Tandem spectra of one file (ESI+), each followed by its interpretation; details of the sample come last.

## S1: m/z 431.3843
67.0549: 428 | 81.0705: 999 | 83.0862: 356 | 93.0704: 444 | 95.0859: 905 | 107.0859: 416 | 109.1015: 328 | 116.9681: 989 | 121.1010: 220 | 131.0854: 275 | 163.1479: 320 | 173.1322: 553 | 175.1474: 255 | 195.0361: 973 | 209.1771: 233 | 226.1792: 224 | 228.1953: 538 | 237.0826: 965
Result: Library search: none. No formula scored well. Low-mass fragments fit 109.1015 C8H13+, 107.0859 C8H11+, 95.0859 C7H11+, 93.0704 C7H9+, 83.0862 C6H11+, 81.0705 C6H9+, 67.0549 C5H7+. RT = 5.4 min

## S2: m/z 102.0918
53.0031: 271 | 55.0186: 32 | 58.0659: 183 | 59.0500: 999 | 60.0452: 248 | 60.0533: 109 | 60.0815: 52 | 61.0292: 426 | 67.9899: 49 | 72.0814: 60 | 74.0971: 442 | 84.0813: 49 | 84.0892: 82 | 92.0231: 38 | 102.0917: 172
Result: Tentative composition C5H12NO+. RT = 5.2 min.
Peaks: 102.0917 = precursor; 84.0813 = C5H10N+; 74.0971 = C4H12N+; 72.0814 = C4H10N+; 60.0815 = C3H10N+; 60.0452 = C2H6NO+; 59.0500 = C3H7O+; 58.0659 = C3H8N+

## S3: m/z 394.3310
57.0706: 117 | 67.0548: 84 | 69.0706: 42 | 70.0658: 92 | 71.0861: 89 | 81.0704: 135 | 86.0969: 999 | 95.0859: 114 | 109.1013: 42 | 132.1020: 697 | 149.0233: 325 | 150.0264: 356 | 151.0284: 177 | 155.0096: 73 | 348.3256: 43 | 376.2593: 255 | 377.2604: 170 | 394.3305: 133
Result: A weak lead: FA 18:2 amide of leucine, C24H43NO3, [M+H]+. RT = 5.2 min.
Peaks: 394.3305 = precursor; 132.1020 = C6H14NO2+; 109.1013 = C8H13+; 95.0859 = C7H11+; 86.0969 = C5H12N+; 81.0704 = C6H9+; 71.0861 = C5H11+; 70.0658 = C4H8N+; 69.0706 = C5H9+; 67.0548 = C5H7+; 57.0706 = C4H9+

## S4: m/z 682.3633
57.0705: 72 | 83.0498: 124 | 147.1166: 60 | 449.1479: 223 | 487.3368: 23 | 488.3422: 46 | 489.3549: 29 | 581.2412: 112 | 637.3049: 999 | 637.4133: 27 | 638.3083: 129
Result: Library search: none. No formula scored well. Low-mass fragments fit 83.0498 C5H7O+, 57.0705 C4H9+. RT = 5.3 min

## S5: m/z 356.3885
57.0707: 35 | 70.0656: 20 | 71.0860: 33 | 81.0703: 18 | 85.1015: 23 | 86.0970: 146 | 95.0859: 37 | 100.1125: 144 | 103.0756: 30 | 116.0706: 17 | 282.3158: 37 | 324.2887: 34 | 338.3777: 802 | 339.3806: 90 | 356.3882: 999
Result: C23H50NO+; most likely C23H49NO as [M+H]+. No structure assigned. RT = 5.3 min

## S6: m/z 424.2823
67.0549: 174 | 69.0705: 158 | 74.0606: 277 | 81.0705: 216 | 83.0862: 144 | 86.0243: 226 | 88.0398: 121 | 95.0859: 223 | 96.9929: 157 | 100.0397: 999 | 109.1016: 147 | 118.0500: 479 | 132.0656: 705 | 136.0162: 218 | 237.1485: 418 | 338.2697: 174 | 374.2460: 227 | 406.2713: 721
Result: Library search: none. No formula scored well. Low-mass fragments fit 132.0656 C5H10NO3+, 118.0500 C4H8NO3+, 109.1016 C8H13+, 100.0397 C4H6NO2+, 95.0859 C7H11+, 88.0398 C3H6NO2+, 86.0243 C3H4NO2+, 83.0862 C6H11+, 81.0705 C6H9+, 74.0606 C3H8NO+, 69.0705 C5H9+, 67.0549 C5H7+. RT = 5.3 min

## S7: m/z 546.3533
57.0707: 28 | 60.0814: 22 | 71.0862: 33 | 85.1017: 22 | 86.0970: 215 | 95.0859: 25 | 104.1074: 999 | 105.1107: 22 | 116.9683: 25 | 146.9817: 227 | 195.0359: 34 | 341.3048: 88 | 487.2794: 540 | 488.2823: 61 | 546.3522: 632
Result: C26H54NNaO7P+; most likely C26H54NO7P as [M+Na]+. No structure assigned. RT = 5.2 min.
Peaks: 546.3522 = precursor; 146.9817 = C2H5NaO4P+; 104.1074 = C5H14NO+; 86.0970 = C5H12N+

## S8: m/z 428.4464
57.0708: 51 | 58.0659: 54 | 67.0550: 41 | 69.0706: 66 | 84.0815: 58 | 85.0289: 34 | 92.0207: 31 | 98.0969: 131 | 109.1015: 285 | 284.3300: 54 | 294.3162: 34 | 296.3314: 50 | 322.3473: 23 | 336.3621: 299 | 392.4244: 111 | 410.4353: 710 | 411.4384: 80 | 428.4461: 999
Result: C27H58NO2+; most likely C27H57NO2 as [M+H]+. No structure assigned. RT = 5.3 min

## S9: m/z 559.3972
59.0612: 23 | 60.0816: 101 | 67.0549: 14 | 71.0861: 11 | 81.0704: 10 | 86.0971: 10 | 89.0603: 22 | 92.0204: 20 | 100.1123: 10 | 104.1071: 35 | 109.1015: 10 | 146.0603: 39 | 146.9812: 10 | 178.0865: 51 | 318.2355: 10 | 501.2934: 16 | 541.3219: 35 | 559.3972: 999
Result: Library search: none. No formula scored well. Low-mass fragments fit 109.1015 C8H13+, 104.1071 C5H14NO+, 100.1123 C6H14N+, 89.0603 C4H9O2+, 86.0971 C5H12N+, 81.0704 C6H9+, 71.0861 C5H11+, 67.0549 C5H7+. Commonly read as 104.1071 (choline), 89.0603 (polyethylene glycol unit), though other structures fit. RT = 5.3 min

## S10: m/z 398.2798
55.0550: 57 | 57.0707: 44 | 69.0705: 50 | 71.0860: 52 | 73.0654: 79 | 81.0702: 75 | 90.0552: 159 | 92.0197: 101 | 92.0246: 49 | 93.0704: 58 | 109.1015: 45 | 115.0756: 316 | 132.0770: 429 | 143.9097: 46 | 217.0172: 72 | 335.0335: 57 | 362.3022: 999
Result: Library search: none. No formula scored well. Low-mass fragments fit 115.0756 C6H11O2+, 93.0704 C7H9+, 90.0552 C3H8NO2+, 81.0702 C6H9+, 73.0654 C4H9O+, 71.0860 C5H11+. RT = 5.2 min

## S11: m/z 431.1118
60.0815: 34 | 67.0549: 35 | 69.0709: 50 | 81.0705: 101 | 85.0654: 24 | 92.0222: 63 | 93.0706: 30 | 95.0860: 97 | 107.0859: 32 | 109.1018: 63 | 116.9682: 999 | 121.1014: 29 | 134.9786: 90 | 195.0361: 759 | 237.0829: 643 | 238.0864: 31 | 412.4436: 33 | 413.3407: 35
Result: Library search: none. No formula scored well. Low-mass fragments fit 109.1018 C8H13+, 95.0860 C7H11+, 81.0705 C6H9+. RT = 5.3 min

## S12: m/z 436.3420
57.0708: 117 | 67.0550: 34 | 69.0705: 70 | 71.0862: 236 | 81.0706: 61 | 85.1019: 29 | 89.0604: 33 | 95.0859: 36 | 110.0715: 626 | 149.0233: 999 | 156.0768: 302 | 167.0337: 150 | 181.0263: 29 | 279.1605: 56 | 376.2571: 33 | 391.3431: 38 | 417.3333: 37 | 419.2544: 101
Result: C26H46NO4+; most likely C26H42O4 as [M+NH4]+. No structure assigned. This scan alone may not settle the call. RT = 5.2 min.
Peaks: 279.1605 = C16H23O4+; 167.0337 = C8H7O4+; 149.0233 = C8H5O3+; 81.0706 = C6H9+; 71.0862 = C5H11+; 69.0705 = C5H9+; 57.0708 = C4H9+
Ranked candidates for C26H42O4 [M+NH4]+: Dinonyl phthalate, CCCCCCCCCOC(=O)c1ccccc1C(=O)OCCCCCCCCC (10%); Octyl decyl phthalate, CCCCCCCCCCOC(=O)c1ccccc1C(=O)OCCCCCCCC (5%); 1-O-heptyl 2-O-undecyl benzene-1,2-dicarboxylate, CCCCCCCCCCCOC(=O)c1ccccc1C(=O)OCCCCCCC (3%); bis(2-ethylheptyl) benzene-1,2-dicarboxylate, CCCCCC(CC)COC(=O)c1ccccc1C(=O)OCC(CC)CCCCC (3%); something else (79%)

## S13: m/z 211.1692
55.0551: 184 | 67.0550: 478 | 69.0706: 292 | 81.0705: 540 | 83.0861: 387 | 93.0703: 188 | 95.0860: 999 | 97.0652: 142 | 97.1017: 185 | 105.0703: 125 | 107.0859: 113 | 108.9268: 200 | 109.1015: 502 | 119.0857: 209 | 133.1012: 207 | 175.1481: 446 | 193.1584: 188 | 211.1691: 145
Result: Probably FA 13:1;O, C13H24O3, as [M+H-H2O]+. RT = 5.4 min.
Peaks: 211.1691 = precursor; 193.1584 = C13H21O+; 175.1481 = C13H19+; 133.1012 = C10H13+; 109.1015 = C8H13+; 107.0859 = C8H11+; 105.0703 = C8H9+; 97.1017 = C7H13+; 97.0652 = C6H9O+; 95.0860 = C7H11+; 93.0703 = C7H9+; 83.0861 = C6H11+; 81.0705 = C6H9+; 69.0706 = C5H9+; 67.0550 = C5H7+; 55.0551 = C4H7+

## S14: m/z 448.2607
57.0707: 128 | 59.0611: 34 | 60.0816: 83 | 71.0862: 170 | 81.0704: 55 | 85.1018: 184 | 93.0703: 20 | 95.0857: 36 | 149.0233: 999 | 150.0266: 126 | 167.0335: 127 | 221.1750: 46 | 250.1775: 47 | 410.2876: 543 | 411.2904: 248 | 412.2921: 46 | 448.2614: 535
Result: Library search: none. No formula scored well. Low-mass fragments fit 85.1018 C6H13+, 81.0704 C6H9+, 71.0862 C5H11+. RT = 5.4 min

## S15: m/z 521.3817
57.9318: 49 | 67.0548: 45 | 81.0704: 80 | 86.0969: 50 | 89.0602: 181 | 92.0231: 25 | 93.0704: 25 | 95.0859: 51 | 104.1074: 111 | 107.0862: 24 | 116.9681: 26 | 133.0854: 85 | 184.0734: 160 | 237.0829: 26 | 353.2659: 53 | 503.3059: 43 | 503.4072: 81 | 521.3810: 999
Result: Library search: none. No formula scored well. Low-mass fragments fit 107.0862 C8H11+, 104.1074 C5H14NO+, 95.0859 C7H11+, 93.0704 C7H9+, 89.0602 C4H9O2+, 86.0969 C5H12N+, 81.0704 C6H9+, 67.0548 C5H7+. Commonly read as 104.1074 (choline), 89.0602 (polyethylene glycol unit), though other structures fit. RT = 5.3 min

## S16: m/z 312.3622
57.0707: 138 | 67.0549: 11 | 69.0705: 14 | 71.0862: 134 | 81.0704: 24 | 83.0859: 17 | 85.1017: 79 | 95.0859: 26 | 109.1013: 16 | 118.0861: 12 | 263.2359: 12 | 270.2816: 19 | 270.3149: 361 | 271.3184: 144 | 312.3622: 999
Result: The ion is C21H46N+. RT = 5.3 min

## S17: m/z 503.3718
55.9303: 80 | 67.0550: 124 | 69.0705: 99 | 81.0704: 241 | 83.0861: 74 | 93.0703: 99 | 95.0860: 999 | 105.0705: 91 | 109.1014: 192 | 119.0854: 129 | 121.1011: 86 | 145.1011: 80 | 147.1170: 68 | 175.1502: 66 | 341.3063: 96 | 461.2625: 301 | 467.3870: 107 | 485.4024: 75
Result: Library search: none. No formula scored well. Low-mass fragments fit 147.1170 C11H15+, 121.1011 C9H13+, 119.0854 C9H11+, 109.1014 C8H13+, 105.0705 C8H9+, 95.0860 C7H11+, 93.0703 C7H9+, 83.0861 C6H11+, 81.0704 C6H9+, 69.0705 C5H9+, 67.0550 C5H7+. RT = 5.3 min

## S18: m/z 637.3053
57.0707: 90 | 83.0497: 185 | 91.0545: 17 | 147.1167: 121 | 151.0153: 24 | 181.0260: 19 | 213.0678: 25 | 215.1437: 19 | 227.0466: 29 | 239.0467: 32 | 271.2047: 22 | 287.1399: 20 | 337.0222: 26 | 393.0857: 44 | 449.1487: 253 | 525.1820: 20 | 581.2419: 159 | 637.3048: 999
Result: C33H51O8P2+; most likely C33H50O8P2 as [M+H]+. No structure assigned. RT = 5.4 min

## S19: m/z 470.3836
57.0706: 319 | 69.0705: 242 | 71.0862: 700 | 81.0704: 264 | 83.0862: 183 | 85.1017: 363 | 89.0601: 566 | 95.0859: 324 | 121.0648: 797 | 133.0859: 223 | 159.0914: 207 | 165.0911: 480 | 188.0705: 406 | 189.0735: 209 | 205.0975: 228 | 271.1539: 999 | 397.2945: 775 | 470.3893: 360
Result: C27H52NO5+; most likely C27H48O5 as [M+NH4]+. No structure assigned. This scan alone may not settle the call. RT = 5.3 min.
Peaks: 470.3893 = precursor; 165.0911 = C10H13O2+; 121.0648 = C8H9O+; 95.0859 = C7H11+; 85.1017 = C6H13+; 83.0862 = C6H11+; 81.0704 = C6H9+; 71.0862 = C5H11+; 69.0705 = C5H9+; 57.0706 = C4H9+

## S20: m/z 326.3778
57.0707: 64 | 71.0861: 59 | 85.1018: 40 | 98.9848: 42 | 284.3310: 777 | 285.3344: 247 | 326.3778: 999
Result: The ion is C22H48N+. RT = 5.3 min

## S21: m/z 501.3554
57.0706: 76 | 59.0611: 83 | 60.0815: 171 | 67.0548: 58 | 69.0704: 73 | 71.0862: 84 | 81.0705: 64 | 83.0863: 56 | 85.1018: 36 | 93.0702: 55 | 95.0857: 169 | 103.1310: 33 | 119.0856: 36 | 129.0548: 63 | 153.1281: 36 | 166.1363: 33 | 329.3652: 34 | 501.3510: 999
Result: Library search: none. No formula scored well. Low-mass fragments fit 153.1281 C10H17O+, 129.0548 C6H9O3+, 119.0856 C9H11+, 95.0857 C7H11+, 93.0702 C7H9+, 85.1018 C6H13+, 81.0705 C6H9+, 71.0862 C5H11+, 69.0704 C5H9+, 67.0548 C5H7+, 60.0815 C3H10N+. RT = 5.3 min

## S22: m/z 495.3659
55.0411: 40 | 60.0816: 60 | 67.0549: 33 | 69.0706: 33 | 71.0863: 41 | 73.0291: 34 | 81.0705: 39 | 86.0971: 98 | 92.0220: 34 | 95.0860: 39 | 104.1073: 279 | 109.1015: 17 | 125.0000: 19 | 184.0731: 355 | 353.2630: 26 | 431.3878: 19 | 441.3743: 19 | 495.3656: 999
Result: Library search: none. No formula scored well. Low-mass fragments fit 104.1073 C5H14NO+, 95.0860 C7H11+, 86.0971 C5H12N+, 81.0705 C6H9+, 73.0291 C3H5O2+, 71.0863 C5H11+, 69.0706 C5H9+, 67.0549 C5H7+. Commonly read as 104.1073 (choline), though other structures fit. RT = 5.4 min

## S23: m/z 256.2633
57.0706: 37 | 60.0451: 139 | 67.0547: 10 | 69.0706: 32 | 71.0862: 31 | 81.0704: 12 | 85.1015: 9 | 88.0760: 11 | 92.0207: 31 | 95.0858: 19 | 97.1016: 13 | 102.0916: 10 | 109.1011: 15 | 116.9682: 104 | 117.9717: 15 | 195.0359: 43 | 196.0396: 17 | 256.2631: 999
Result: Tentative composition C16H34NO+. RT = 5.4 min.
Peaks: 256.2631 = precursor; 109.1011 = C8H13+; 102.0916 = C5H12NO+; 97.1016 = C7H13+; 95.0858 = C7H11+; 88.0760 = C4H10NO+; 85.1015 = C6H13+; 81.0704 = C6H9+; 71.0862 = C5H11+; 69.0706 = C5H9+; 67.0547 = C5H7+; 60.0451 = C2H6NO+; 57.0706 = C4H9+
Ranked candidates for C16H33NO [M+H]+: N-tetradecylacetamide, CCCCCCCCCCCCCCNC(C)=O (33%); something else (67%)

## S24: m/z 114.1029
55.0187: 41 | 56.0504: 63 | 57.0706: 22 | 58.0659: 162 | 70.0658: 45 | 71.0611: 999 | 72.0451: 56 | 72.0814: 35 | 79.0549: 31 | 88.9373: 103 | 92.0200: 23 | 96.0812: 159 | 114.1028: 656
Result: C5H12N3+; most likely C5H11N3 as [M+H]+. No structure assigned. RT = 5.2 min.
Peaks: 114.1028 = precursor; 71.0611 = C3H7N2+; 70.0658 = C4H8N+; 58.0659 = C3H8N+; 56.0504 = C3H6N+

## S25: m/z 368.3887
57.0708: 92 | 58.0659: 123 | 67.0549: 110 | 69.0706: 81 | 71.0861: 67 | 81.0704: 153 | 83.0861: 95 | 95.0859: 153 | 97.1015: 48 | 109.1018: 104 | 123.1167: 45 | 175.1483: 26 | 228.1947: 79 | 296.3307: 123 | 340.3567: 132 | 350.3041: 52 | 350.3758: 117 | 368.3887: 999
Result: C24H50NO+; most likely C24H49NO as [M+H]+. No structure assigned. RT = 5.4 min.
Peaks: 368.3887 = precursor; 123.1167 = C9H15+; 109.1018 = C8H13+; 97.1015 = C7H13+; 95.0859 = C7H11+; 83.0861 = C6H11+; 81.0704 = C6H9+; 71.0861 = C5H11+; 69.0706 = C5H9+; 67.0549 = C5H7+; 58.0659 = C3H8N+; 57.0708 = C4H9+

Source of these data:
Organism: Homo sapiens
Instrument: Q-Exactive MS
Study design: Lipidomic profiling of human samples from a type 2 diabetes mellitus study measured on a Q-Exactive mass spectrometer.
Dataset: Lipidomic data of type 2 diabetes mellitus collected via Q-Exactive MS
Keywords: metabolomics
